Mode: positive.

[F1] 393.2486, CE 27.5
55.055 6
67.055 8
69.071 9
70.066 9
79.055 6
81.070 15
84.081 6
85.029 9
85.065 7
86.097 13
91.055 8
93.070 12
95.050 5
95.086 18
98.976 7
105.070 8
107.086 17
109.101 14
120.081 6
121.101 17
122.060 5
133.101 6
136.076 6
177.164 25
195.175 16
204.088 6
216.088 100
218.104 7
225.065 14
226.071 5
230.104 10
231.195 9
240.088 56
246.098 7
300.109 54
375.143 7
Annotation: By mass alone: 136.076 C8H10NO+, 133.101 C10H13+, 122.060 C7H8NO+, 121.101 C9H13+, 120.081 C8H10N+, 109.101 C8H13+, 107.086 C8H11+, 105.070 C8H9+, 93.070 C7H9+, 91.055 C7H7+, 86.097 C5H12N+, 84.081 C5H10N+, 81.070 C6H9+.

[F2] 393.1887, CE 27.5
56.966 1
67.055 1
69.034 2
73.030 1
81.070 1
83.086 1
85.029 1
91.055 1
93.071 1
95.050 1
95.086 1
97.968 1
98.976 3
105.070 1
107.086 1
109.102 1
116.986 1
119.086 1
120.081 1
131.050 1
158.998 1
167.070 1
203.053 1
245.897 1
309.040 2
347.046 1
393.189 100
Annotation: By mass alone: 120.081 C8H10N+, 119.086 C9H11+, 109.102 C8H13+, 107.086 C8H11+, 105.070 C8H9+, 95.050 C6H7O+, 83.086 C6H11+, 81.070 C6H9+.

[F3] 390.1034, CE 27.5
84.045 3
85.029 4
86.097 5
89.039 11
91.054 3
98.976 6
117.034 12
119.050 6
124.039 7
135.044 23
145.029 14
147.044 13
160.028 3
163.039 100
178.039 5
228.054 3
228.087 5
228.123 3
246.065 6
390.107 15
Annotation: Tentatively 2-O-caffeoylglucaric acid, O=C(C=Cc1ccc(O)c(O)c1)OC(C(=O)O)C(O)C(O)C(O)C(=O)O (C15H16O11, [M+NH4]+). Likely class: Organooxygen compounds. Estimated probability 0.53.
Assigned peaks: 89.039 = C7H5+; 117.034 = C8H5O+; 119.050 = C8H7O+; 135.044 = C8H7O2+; 145.029 = C9H5O2+; 147.044 = C9H7O2+; 163.039 = C9H7O3+; 228.087 = C10H14NO5+; 390.107 = C15H20NO11+ precursor
Candidates for C15H16O11 [M+NH4]+, with the chance of each: 2-O-caffeoylglucaric acid, O=C(C=Cc1ccc(O)c(O)c1)OC(C(=O)O)C(O)C(O)C(O)C(=O)O, p=53%; O=C(C=Cc1ccc(O)c(O)c1)OC(=O)C(O)C(O)C(O)C(O)C(=O)O, p=6%; 2-caffeoylaltraric acid, O=C(O)C(O)C(O)C(O)C(O)(C(=O)O)C(=O)C=Cc1ccc(O)c(O)c1, p=4%; none of these, p=37%

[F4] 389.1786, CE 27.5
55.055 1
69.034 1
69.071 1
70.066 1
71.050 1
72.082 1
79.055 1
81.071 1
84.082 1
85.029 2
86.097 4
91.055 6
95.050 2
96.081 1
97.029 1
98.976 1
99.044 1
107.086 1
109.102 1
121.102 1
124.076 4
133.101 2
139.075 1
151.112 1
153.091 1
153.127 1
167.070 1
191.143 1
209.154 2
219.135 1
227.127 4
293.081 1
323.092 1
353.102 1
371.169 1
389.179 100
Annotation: Precursor loses H2O to 371.169, C6H10O5 to 227.127. By mass alone: 153.127 C10H17O+, 151.112 C10H15O+, 139.075 C8H11O2+, 133.101 C10H13+, 124.076 C7H10NO+, 99.044 C5H7O2+, 97.029 C5H5O2+, 96.081 C6H10N+.

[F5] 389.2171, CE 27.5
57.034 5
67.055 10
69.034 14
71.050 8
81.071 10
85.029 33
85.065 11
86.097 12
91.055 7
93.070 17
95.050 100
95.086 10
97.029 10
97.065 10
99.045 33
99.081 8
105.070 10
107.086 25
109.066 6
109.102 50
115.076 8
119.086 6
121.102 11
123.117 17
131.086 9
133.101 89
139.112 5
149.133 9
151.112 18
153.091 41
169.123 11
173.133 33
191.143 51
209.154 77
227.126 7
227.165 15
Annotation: Precursor loses C6H10O5 to 227.165, C6H12O6 to 209.154. By mass alone: 173.133 C13H17+, 169.123 C10H17O2+, 153.091 C9H13O2+, 151.112 C10H15O+, 149.133 C11H17+, 139.112 C9H15O+, 133.101 C10H13+, 131.086 C10H11+, 123.117 C9H15+, 121.102 C9H13+, 119.086 C9H11+, 115.076 C6H11O2+, 109.102 C8H13+, 107.086 C8H11+, 105.070 C8H9+, 99.081 C6H11O+, 99.045 C5H7O2+, 97.065 C6H9O+, 97.029 C5H5O2+, 95.086 C7H11+, 95.050 C6H7O+, 93.070 C7H9+.

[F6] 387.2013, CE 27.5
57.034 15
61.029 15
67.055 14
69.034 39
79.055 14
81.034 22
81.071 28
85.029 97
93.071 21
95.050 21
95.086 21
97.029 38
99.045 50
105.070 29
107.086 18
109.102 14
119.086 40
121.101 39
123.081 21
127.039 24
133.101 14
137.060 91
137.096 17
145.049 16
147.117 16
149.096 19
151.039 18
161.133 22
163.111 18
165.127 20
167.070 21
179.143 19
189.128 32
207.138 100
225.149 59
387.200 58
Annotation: Precursor loses C6H10O5 to 225.149, C6H12O6 to 207.138. By mass alone: 165.127 C11H17O+, 161.133 C12H17+, 149.096 C10H13O+, 147.117 C11H15+, 137.096 C9H13O+, 137.060 C8H9O2+, 133.101 C10H13+, 127.039 C6H7O3+, 123.081 C8H11O+, 121.101 C9H13+, 119.086 C9H11+, 109.102 C8H13+, 107.086 C8H11+, 105.070 C8H9+, 99.045 C5H7O2+, 95.086 C7H11+, 95.050 C6H7O+.

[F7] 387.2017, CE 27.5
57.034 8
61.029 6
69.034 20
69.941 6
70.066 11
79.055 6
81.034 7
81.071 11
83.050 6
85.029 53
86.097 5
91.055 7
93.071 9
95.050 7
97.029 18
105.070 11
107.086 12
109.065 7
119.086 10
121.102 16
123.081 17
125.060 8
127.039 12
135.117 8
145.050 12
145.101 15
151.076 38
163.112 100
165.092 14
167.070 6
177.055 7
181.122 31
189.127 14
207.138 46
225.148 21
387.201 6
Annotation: Precursor loses C6H10O5 to 225.148, C6H12O6 to 207.138. By mass alone: 165.092 C10H13O2+, 163.112 C11H15O+, 151.076 C9H11O2+, 145.101 C11H13+, 145.050 C6H9O4+, 135.117 C10H15+, 127.039 C6H7O3+, 125.060 C7H9O2+, 123.081 C8H11O+, 121.102 C9H13+, 119.086 C9H11+, 109.065 C7H9O+, 107.086 C8H11+, 105.070 C8H9+, 95.050 C6H7O+, 91.055 C7H7+, 86.097 C5H12N+, 81.034 C5H5O+.

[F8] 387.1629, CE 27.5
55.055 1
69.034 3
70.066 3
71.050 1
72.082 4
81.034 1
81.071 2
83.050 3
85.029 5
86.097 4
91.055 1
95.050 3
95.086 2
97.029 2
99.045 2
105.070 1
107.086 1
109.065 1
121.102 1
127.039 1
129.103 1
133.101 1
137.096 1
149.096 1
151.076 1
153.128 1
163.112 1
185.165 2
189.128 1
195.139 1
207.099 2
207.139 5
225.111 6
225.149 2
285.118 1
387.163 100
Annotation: Precursor loses C6H10O5 to 225.111, C6H12O6 to 207.099. By mass alone: 163.112 C11H15O+, 153.128 C10H17O+, 151.076 C9H11O2+, 149.096 C10H13O+, 137.096 C9H13O+, 133.101 C10H13+, 129.103 C6H13N2O+, 127.039 C6H7O3+, 121.102 C9H13+, 109.065 C7H9O+, 107.086 C8H11+, 105.070 C8H9+, 99.045 C5H7O2+, 97.029 C5H5O2+, 95.086 C7H11+.

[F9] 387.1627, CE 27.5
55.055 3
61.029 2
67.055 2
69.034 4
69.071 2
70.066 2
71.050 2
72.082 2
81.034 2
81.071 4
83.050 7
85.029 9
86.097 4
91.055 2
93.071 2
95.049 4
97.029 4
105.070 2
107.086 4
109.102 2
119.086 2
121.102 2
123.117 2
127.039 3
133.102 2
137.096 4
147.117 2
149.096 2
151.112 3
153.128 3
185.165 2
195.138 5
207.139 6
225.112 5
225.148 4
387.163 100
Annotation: By mass alone: 153.128 C10H17O+, 151.112 C10H15O+, 149.096 C10H13O+, 147.117 C11H15+, 137.096 C9H13O+, 133.102 C10H13+, 127.039 C6H7O3+, 123.117 C9H15+, 121.102 C9H13+, 119.086 C9H11+, 109.102 C8H13+, 107.086 C8H11+, 105.070 C8H9+, 95.049 C6H7O+.

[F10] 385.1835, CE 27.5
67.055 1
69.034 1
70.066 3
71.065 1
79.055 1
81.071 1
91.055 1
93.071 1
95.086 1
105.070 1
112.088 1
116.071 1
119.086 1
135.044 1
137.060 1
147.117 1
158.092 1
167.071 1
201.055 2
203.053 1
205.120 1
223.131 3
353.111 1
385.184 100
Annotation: Precursor loses C6H10O5 to 223.131, C6H12O6 to 205.120. By mass alone: 167.071 C9H11O3+, 158.092 C6H12N3O2+, 147.117 C11H15+, 137.060 C8H9O2+, 119.086 C9H11+, 116.071 C5H10NO2+, 105.070 C8H9+, 91.055 C7H7+.

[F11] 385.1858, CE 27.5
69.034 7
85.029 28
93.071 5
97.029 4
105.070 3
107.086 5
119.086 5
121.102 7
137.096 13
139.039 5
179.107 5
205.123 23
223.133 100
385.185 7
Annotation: Likely formula C19H28O8 ([M+H]+, ion C19H29O8+). Estimated probability 0.80.
Assigned peaks: 69.034 = C4H5O+; 85.029 = C4H5O2+; 93.071 = C7H9+; 107.086 = C8H11+; 119.086 = C9H11+; 121.102 = C9H13+; 137.096 = C9H13O+; 139.039 = C7H7O3+; 179.107 = C11H15O2+; 205.123 = C13H17O2+; 223.133 = C13H19O3+; 385.185 = C19H29O8+ precursor

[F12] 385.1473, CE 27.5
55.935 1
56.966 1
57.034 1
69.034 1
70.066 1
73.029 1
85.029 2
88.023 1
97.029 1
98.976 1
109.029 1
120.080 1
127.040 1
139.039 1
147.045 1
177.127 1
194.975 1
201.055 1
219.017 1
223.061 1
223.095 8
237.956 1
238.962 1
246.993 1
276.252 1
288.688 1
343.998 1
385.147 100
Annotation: Precursor loses C6H10O5 to 223.095. By mass alone: 139.039 C7H7O3+, 127.040 C6H7O3+, 97.029 C5H5O2+.

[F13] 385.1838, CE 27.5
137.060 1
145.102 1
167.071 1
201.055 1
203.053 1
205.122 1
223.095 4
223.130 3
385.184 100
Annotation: Precursor loses C6H10O5 to 223.130. Candidate ion formulas, none certain: C17H30NaO8+ 0.65. The first would be C17H30O8 as [M+Na]+. Under C17H30NaO8+: fragments: 223.130 C11H20NaO3+, 223.095 C10H16NaO4+, 205.122 C13H17O2+, 203.053 C6H12NaO6+, 201.055 C12H9O3+, 167.071 C9H11O3+, 145.102 C11H13+, 137.060 C8H9O2+.

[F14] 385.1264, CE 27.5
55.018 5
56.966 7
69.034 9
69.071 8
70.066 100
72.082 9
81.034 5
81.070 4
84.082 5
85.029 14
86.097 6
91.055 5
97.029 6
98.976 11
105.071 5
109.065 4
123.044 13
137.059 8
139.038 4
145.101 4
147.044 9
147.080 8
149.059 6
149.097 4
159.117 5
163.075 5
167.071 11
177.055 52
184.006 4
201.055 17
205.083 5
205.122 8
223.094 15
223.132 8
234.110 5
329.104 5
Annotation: By mass alone: 167.071 C9H11O3+, 159.117 C12H15+, 123.044 C7H7O2+, 105.071 C8H9+, 85.029 C4H5O2+.

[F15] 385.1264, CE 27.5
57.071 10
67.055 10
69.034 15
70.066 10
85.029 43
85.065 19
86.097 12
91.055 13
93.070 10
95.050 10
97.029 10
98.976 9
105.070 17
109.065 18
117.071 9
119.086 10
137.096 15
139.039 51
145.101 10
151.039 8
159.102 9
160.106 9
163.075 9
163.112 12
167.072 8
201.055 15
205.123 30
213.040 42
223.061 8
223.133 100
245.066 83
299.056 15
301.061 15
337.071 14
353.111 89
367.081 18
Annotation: By mass alone: 163.112 C11H15O+, 159.102 C8H15O3+, 145.101 C11H13+, 139.039 C7H7O3+, 137.096 C9H13O+, 119.086 C9H11+, 109.065 C7H9O+, 105.070 C8H9+, 97.029 C5H5O2+, 95.050 C6H7O+, 93.070 C7H9+, 91.055 C7H7+.

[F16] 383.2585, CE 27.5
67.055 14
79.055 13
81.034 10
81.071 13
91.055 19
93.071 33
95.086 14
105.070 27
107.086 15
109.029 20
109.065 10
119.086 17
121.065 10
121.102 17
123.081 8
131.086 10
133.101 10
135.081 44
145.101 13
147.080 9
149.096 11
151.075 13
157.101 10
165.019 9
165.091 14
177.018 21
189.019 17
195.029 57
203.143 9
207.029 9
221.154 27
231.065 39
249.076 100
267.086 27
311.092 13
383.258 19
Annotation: By mass alone: 165.091 C10H13O2+, 157.101 C12H13+, 149.096 C10H13O+, 145.101 C11H13+, 135.081 C9H11O+, 133.101 C10H13+, 131.086 C10H11+, 123.081 C8H11O+, 121.102 C9H13+, 121.065 C8H9O+, 119.086 C9H11+, 109.065 C7H9O+, 109.029 C6H5O2+, 107.086 C8H11+, 105.070 C8H9+, 93.071 C7H9+.

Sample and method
Species named by the depositors: Rhynchosia volubilis
Instrument: Q Exactive
Project: Reference metabolome of Rhynchosia volubilis, several tissues, redundant spectra removed
